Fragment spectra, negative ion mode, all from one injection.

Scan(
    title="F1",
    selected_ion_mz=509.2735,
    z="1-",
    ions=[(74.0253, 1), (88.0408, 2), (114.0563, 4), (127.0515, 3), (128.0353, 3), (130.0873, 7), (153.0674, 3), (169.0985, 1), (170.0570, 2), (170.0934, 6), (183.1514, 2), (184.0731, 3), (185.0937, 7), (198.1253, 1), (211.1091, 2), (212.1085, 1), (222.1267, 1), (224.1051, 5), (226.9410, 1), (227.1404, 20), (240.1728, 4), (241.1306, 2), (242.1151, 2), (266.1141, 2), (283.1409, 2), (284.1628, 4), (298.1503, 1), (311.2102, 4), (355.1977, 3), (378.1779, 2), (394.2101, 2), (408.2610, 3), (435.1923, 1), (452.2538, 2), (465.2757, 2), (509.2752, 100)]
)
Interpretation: Ion formula probably C23H37N6O7-. Another ion of the same compound would help confirm this. Estimated probability 0.89. It comes off at 3.4 min. Energy setting: 30.
Assigned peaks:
  m/z 74.0253 C2H4NO2-
  m/z 88.0408 C3H6NO2-
  m/z 114.0563 C5H8NO2-
  m/z 127.0515 C5H7N2O2-
  m/z 128.0353 C5H6NO3-
  m/z 130.0873 C6H12NO2-
  m/z 153.0674 C7H9N2O2-
  m/z 169.0985 C8H13N2O2-
  m/z 170.0570 C6H8N3O3-
  m/z 170.0934 C7H12N3O2-
  m/z 184.0731 C7H10N3O3-
  m/z 185.0937 C8H13N2O3-
  m/z 198.1253 C9H16N3O2-
  m/z 211.1091 C10H15N2O3-
  m/z 212.1085 C14H14NO-
  m/z 224.1051 C12H16O4-•
  m/z 227.1404 C11H19N2O3-
  m/z 241.1306 C10H17N4O3-
  m/z 242.1151 C10H16N3O4-
  m/z 266.1141 C12H16N3O4-
  m/z 283.1409 C12H19N4O4-
  m/z 284.1628 C15H24O5-•
  m/z 311.2102 C17H29NO4-•
  m/z 378.1779 C17H24N5O5- loss of C6H13NO2
  m/z 394.2101 C18H28N5O5- loss of C5H9NO2
  m/z 408.2610 C20H34N5O4- loss of C3H3NO3
  m/z 509.2752 precursor

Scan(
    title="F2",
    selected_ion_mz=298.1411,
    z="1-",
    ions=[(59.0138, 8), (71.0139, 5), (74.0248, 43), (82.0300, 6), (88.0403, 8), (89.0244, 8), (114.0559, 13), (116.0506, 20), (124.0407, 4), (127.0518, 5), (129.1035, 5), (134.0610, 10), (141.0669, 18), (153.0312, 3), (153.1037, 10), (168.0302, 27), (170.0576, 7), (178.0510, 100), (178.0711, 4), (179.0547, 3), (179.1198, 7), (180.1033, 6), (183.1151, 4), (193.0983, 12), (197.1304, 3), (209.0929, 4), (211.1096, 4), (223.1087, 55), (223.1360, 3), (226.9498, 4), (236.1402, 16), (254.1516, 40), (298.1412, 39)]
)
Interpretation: Ion formula probably C13H20N3O5-. Estimated probability 0.65. It comes off at 3.4 min. Energy setting: 30.
Assigned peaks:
  m/z 59.0138 C2H3O2-
  m/z 71.0139 C3H3O2-
  m/z 74.0248 C2H4NO2-
  m/z 82.0300 C4H4NO-
  m/z 88.0403 C3H6NO2-
  m/z 89.0244 C3H5O3-
  m/z 114.0559 C5H8NO2- loss of C8H12N2O3
  m/z 116.0506 C8H6N- loss of C5H14N2O5
  m/z 124.0407 C6H6NO2- loss of C7H14N2O3
  m/z 127.0518 C5H7N2O2- loss of C8H13NO3
  m/z 129.1035 C6H13N2O- loss of C7H7NO4
  m/z 134.0610 C8H8NO- loss of C5H12N2O4
  m/z 141.0669 C6H9N2O2- loss of C7H11NO3
  m/z 153.1037 C8H13N2O- loss of C5H7NO4
  m/z 168.0302 C7H6NO4- loss of C6H14N2O
  m/z 170.0576 C6H8N3O3- loss of C7H12O2
  m/z 178.0510 C9H8NO3- loss of C4H12N2O2
  m/z 179.1198 C10H15N2O- loss of C3H5NO4
  m/z 180.1033 C10H14NO2- loss of C3H6N2O3
  m/z 193.0983 C10H13N2O2- loss of C3H7NO3
  m/z 211.1096 C10H15N2O3- loss of C3H5NO2
  m/z 223.1087 C11H15N2O3- loss of C2H5NO2
  m/z 236.1402 C12H18N3O2- loss of CH2O3
  m/z 254.1516 C12H20N3O3- loss of CO2
  m/z 298.1412 precursor

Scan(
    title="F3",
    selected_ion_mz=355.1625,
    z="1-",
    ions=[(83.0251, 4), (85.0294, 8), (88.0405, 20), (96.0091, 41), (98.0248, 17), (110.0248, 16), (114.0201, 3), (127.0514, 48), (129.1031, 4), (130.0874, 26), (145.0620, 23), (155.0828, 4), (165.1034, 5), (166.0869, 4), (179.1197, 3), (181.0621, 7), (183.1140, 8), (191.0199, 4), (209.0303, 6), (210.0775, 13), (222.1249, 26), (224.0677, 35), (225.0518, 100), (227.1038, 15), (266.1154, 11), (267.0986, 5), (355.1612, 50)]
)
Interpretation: Ion formula C15H23N4O6-; adduct and structure open. This scan alone may not settle the call. Estimated probability 0.98. It comes off at 3.4 min. Energy setting: 30.
Assigned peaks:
  m/z 83.0251 C3H3N2O-
  m/z 85.0294 C4H5O2-
  m/z 88.0405 C3H6NO2-
  m/z 96.0091 C4H2NO2-
  m/z 98.0248 C4H4NO2-
  m/z 110.0248 C5H4NO2-
  m/z 127.0514 C5H7N2O2-
  m/z 129.1031 C6H13N2O-
  m/z 130.0874 C6H12NO2-
  m/z 145.0620 C5H9N2O3-
  m/z 155.0828 C7H11N2O2-
  m/z 165.1034 C9H13N2O- loss of C6H10N2O5
  m/z 166.0869 C9H12NO2- loss of C6H11N3O4
  m/z 181.0621 C8H9N2O3- loss of C7H14N2O3
  m/z 183.1140 C9H15N2O2- loss of C6H8N2O4
  m/z 210.0775 C10H12NO4- loss of C5H11N3O2
  m/z 222.1249 C11H16N3O2- loss of C4H7NO4
  m/z 224.0677 C9H10N3O4- loss of C6H13NO2
  m/z 225.0518 C9H9N2O5- loss of C6H14N2O
  m/z 227.1038 C10H15N2O4- loss of C5H8N2O2
  m/z 266.1154 C12H16N3O4- loss of C3H7NO2
  m/z 267.0986 C12H15N2O5- loss of C3H8N2O
  m/z 355.1612 precursor

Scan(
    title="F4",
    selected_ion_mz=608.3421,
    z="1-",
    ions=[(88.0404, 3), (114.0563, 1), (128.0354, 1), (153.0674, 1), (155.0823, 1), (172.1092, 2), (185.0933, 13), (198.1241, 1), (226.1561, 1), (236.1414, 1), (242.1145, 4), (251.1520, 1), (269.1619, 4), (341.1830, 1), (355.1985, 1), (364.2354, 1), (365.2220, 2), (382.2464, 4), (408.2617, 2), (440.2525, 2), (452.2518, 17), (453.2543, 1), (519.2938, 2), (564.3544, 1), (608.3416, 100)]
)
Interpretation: Ion C28H46N7O8-, likely [M-H]- of C28H47N7O8; structure open. Class: Polypeptides. Estimated probability 0.87. It comes off at 3.4 min. Energy setting: 30.
Assigned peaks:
  m/z 88.0404 C3H6NO2-
  m/z 114.0563 C5H8NO2-
  m/z 128.0354 C5H6NO3-
  m/z 153.0674 C7H9N2O2-
  m/z 155.0823 C7H11N2O2-
  m/z 172.1092 C7H14N3O2-
  m/z 185.0933 C8H13N2O3-
  m/z 226.1561 C11H20N3O2-
  m/z 242.1145 C10H16N3O4-
  m/z 251.1520 C12H19N4O2-
  m/z 269.1619 C12H21N4O3-
  m/z 355.1985 C16H27N4O5-
  m/z 364.2354 C18H30N5O3-
  m/z 365.2220 C21H27N5O-•
  m/z 382.2464 C18H32N5O4-
  m/z 408.2617 C20H34N5O4-
  m/z 440.2525 C20H34N5O6- loss of C8H12N2O2
  m/z 452.2518 C21H34N5O6- loss of C7H12N2O2
  m/z 519.2938 C25H39N6O6- loss of C3H7NO2
  m/z 608.3416 precursor

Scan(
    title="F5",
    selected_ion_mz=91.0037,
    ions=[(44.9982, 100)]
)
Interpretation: Ion formula C2H3O4-; adduct and structure open. This scan alone may not settle the call. Estimated probability 0.95. It comes off at 3.4 min. Energy setting: 30.
Assigned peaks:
  m/z 44.9982 CHO2- loss of CH2O2

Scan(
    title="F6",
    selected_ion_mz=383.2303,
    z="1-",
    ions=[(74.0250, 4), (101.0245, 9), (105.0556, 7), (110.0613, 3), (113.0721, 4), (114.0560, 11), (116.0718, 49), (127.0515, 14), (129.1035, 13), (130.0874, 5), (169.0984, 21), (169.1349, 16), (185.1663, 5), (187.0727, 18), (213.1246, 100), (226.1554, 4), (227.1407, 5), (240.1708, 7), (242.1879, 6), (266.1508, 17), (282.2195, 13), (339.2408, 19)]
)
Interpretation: Mass differences fit CO2 to 339.2408. Ranked ion formulas (unconfirmed): C18H31N4O5- 0.82. The first would be C18H32N4O5 as [M-H]-. Assuming C18H31N4O5-: peaks explained: 339.2408 C17H31N4O3-, 282.2195 C15H28N3O2-, 266.1508 C13H20N3O3-, 242.1879 C12H24N3O2-, 240.1708 C12H22N3O2-, 227.1407 C11H19N2O3-, 226.1554 C11H20N3O2-, 213.1246 C10H17N2O3-, 187.0727 C7H11N2O4-, 185.1663 C10H21N2O-, 169.1349 C9H17N2O-, 169.0984 C8H13N2O2-, 130.0874 C6H12NO2-, 129.1035 C6H13N2O-, 127.0515 C5H7N2O2-, 116.0718 C5H10NO2-, 114.0560 C5H8NO2-, 113.0721 C5H9N2O-, 105.0556 C4H9O3-, 101.0245 C4H5O3-. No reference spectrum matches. It comes off at 3.4 min. Energy setting: 30.

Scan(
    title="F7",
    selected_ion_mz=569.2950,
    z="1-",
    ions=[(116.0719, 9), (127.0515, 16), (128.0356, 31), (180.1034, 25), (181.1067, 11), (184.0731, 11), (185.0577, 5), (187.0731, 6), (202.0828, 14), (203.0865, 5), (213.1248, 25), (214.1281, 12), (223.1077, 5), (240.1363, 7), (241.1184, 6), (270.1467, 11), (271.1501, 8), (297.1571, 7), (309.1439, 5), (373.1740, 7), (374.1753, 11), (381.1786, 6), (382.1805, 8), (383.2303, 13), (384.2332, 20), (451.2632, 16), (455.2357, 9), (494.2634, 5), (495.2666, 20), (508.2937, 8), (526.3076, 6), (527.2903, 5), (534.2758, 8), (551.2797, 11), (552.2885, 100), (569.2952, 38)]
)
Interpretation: Ion C25H41N6O9-, likely [M-H]- of C25H42N6O9; structure open. Class: Polypeptides. This scan alone may not settle the call. Estimated probability 0.91. It comes off at 3.5 min. Energy setting: 30.
Assigned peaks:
  m/z 116.0719 C5H10NO2-
  m/z 127.0515 C5H7N2O2-
  m/z 128.0356 C5H6NO3-
  m/z 180.1034 C10H14NO2-
  m/z 184.0731 C7H10N3O3-
  m/z 202.0828 C7H12N3O4-
  m/z 213.1248 C10H17N2O3-
  m/z 240.1363 C11H18N3O3-
  m/z 270.1467 C12H20N3O4-
  m/z 297.1571 C13H21N4O4-
  m/z 381.1786 C17H25N4O6- loss of C8H16N2O3
  m/z 383.2303 C18H31N4O5- loss of C7H10N2O4
  m/z 569.2952 precursor

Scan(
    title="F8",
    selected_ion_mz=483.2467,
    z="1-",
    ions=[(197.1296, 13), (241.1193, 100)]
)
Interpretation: Ion formula probably C22H35N4O8-. Estimated probability 0.88. It comes off at 3.5 min. Energy setting: 30.
Assigned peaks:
  m/z 197.1296 C10H17N2O2-
  m/z 241.1193 C11H17N2O4-

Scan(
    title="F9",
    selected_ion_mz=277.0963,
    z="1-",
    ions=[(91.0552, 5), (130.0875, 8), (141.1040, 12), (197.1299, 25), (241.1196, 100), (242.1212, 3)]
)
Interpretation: Ion C11H18ClN2O4-, likely [M+Cl]- of C11H18N2O4; structure open. Estimated probability 0.88. It comes off at 3.5 min. Energy setting: 30.
Assigned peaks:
  m/z 91.0552 C7H7- loss of C4H11ClN2O4
  m/z 130.0875 C6H12NO2- loss of C5H6ClNO2
  m/z 141.1040 C7H13N2O- loss of C4H5ClO3
  m/z 197.1299 C10H17N2O2- loss of CHClO2
  m/z 241.1196 C11H17N2O4- loss of HCl
Structure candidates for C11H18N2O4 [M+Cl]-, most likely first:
  Pyroglutamylleucine, CC(C)CC(NC(=O)C1CCC(=O)N1)C(=O)O, p=0.06
  CC(C)CC(N)C(=O)N1C(=O)CCC1C(=O)O (in silico), p=0.04
  PyroglutamylIsoleucine, CCC(C)C(NC(=O)C1CCC(=O)N1)C(=O)O, p=0.04
  CC(C)CC1NC(=O)C(CCC(=O)O)NC1=O, p=0.03
  CCC(C)C(N)C(=O)N1C(=O)CCC1C(=O)O (in silico), p=0.03
  not listed, p=0.80

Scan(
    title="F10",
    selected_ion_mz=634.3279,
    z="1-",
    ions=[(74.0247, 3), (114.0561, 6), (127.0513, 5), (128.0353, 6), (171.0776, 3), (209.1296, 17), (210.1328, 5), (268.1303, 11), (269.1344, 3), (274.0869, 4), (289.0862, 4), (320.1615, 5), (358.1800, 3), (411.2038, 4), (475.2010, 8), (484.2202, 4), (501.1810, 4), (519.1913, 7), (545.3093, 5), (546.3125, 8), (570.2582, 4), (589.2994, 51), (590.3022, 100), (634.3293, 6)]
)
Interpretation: Ion formula C30H45N6O9-; adduct and structure open. The selected precursor is its M+1 isotope peak. The spectrum may be mixed. It comes off at 3.5 min. Energy setting: 30.

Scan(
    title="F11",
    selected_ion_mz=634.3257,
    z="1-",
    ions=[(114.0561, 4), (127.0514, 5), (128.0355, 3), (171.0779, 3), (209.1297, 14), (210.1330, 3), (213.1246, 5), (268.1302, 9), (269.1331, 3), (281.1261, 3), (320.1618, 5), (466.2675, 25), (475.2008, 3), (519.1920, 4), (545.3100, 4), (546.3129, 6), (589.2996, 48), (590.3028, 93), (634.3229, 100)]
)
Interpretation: Ion formula C34H44N5O7-; adduct and structure open. This scan alone may not settle the call. It comes off at 3.6 min. Energy setting: 30.

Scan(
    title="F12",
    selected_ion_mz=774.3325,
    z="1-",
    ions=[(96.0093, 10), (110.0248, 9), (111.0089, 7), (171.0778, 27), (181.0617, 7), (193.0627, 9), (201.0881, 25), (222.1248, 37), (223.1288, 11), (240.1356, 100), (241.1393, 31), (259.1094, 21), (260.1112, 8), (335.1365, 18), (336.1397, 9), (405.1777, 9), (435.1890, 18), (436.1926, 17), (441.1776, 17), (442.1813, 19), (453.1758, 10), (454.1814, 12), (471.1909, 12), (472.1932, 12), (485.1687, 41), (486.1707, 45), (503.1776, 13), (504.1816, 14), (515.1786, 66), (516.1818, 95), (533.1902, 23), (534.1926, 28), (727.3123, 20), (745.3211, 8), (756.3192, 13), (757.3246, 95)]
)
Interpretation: Ion C35H48N7O13-, likely [M-H]- of C35H49N7O13; structure open. This scan alone may not settle the call. Estimated probability 0.89. It comes off at 3.6 min. Energy setting: 30.
Assigned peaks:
  m/z 96.0093 C4H2NO2-
  m/z 110.0248 C5H4NO2-
  m/z 111.0089 C5H3O3-
  m/z 171.0778 C7H11N2O3-
  m/z 181.0617 C8H9N2O3-
  m/z 193.0627 C9H9N2O3-
  m/z 201.0881 C8H13N2O4-
  m/z 222.1248 C11H16N3O2-
  m/z 240.1356 C11H18N3O3-
  m/z 259.1094 C14H15N2O3-
  m/z 335.1365 C15H19N4O5-
  m/z 435.1890 C20H27N4O7-
  m/z 453.1758 C22H29O10-
  m/z 485.1687 C23H25N4O8-
  m/z 486.1707 C18H26N6O10-•
  m/z 516.1818 C19H28N6O11-•
  m/z 756.3192 C35H46N7O12- loss of H2O

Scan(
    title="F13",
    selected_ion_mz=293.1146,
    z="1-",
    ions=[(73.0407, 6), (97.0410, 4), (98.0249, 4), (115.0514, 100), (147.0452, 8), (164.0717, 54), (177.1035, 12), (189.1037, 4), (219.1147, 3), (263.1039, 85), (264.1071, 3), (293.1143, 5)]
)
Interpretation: [M-H]- of C14H18N2O5; probably CC(=O)NC(CO)C(=O)NC(Cc1ccccc1)C(=O)O or a near isomer. Class: Carboxylic acids and derivatives. Estimated probability 0.78. It comes off at 3.6 min. Energy setting: 30.
Assigned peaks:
  m/z 73.0407 C2H5N2O-
  m/z 115.0514 C4H7N2O2- loss of C10H10O3
  m/z 147.0452 C9H7O2- loss of C5H10N2O3
  m/z 164.0717 C9H10NO2- loss of C5H7NO3
  m/z 177.1035 C10H13N2O- loss of C4H4O4
  m/z 263.1039 C13H15N2O4- loss of CH2O
  m/z 293.1143 precursor
Structure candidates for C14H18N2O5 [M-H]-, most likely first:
  CC(=O)NC(CO)C(=O)NC(Cc1ccccc1)C(=O)O, p=0.78
  not listed, p=0.22

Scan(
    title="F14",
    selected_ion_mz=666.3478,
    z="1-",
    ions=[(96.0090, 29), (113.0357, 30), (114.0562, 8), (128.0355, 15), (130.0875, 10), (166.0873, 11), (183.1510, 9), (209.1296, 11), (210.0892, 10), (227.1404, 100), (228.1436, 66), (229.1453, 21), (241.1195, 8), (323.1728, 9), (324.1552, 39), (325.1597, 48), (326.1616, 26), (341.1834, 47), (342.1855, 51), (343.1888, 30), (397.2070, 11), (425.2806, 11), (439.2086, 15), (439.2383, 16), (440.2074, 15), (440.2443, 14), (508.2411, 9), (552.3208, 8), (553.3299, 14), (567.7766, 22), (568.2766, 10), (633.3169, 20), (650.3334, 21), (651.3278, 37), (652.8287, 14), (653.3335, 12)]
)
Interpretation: Ion C30H48N7O10-, likely [M-H]- of C30H49N7O10; structure open. This scan alone may not settle the call. Estimated probability 0.92. It comes off at 3.6 min. Energy setting: 30.
Assigned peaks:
  m/z 96.0090 C4H2NO2-
  m/z 113.0357 C4H5N2O2-
  m/z 114.0562 C5H8NO2-
  m/z 128.0355 C5H6NO3-
  m/z 130.0875 C6H12NO2-
  m/z 166.0873 C9H12NO2-
  m/z 183.1510 C10H19N2O-
  m/z 209.1296 C11H17N2O2-
  m/z 210.0892 C9H12N3O3-
  m/z 227.1404 C11H19N2O3-
  m/z 241.1195 C11H17N2O4-
  m/z 323.1728 C15H23N4O4-
  m/z 324.1552 C13H20N6O4-•
  m/z 325.1597 C24H21O-
  m/z 341.1834 C15H25N4O5-
  m/z 342.1855 C24H24NO-
  m/z 343.1888 C17H23N6O2-
  m/z 425.2806 C26H37N2O3-
  m/z 439.2086 C21H31N2O8-
  m/z 440.2074 C25H30NO6-
  m/z 440.2443 C26H34NO5-
  m/z 508.2411 C23H34N5O8- loss of C7H14N2O2
  m/z 568.2766 C29H38N5O7- loss of CH10N2O3

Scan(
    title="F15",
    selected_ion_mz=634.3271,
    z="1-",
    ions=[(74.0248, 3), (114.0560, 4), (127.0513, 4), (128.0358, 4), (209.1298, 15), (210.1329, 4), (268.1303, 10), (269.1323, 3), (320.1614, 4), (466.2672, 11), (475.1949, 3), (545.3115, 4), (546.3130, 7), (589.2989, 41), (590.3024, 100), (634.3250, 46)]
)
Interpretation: Ion formula C34H44N5O7-; adduct and structure open. This scan alone may not settle the call. It comes off at 3.6 min. Energy setting: 30.

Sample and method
Sample origin: Lacticaseibacillus casei
MS platform: Thermo Orbitrap Exploris 120
Preparation in this study: Cells grown overnight in MRS, treated with 1.5 mM H2O2 for 2 h at 37 C, washed, pelleted. UPLC (HSS T3 reversed phase) with Orbitrap Exploris 120, positive and negative modes, DDA.
Time: 2 hours
Genotype: wild type
Dose: 1.5 mM
Method: negative ion mode, reversed phase
Treatment: hydrogen peroxide oxidative stress
Medium: MRS
Material: bacterial cells
Data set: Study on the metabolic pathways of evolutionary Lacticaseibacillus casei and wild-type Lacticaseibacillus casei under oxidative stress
